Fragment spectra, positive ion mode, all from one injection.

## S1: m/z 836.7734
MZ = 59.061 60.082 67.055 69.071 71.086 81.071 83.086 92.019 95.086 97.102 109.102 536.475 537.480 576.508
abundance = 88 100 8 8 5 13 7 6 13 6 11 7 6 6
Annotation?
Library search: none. No formula scored well. By mass alone: 109.102 C8H13+, 97.102 C7H13+, 95.086 C7H11+, 83.086 C6H11+, 81.071 C6H9+, 67.055 C5H7+. RT = 18.3 min

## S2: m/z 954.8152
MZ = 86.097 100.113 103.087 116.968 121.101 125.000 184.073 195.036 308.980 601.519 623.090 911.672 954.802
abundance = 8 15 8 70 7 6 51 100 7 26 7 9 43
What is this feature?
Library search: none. No formula scored well. By mass alone: 103.087 C4H11N2O+, 100.113 C6H14N+, 86.097 C5H12N+. RT = 17.7 min

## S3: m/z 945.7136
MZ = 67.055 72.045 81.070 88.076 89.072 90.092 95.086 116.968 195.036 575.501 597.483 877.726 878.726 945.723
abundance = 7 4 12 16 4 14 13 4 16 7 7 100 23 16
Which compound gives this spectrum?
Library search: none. No formula scored well. By mass alone: 95.086 C7H11+, 90.092 C4H12NO+, 88.076 C4H10NO+, 81.070 C6H9+. RT = 18.3 min

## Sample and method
Acquired on: Q-Exactive MS
Study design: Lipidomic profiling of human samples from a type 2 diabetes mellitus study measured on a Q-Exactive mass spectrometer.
Run type: pooled QC
Data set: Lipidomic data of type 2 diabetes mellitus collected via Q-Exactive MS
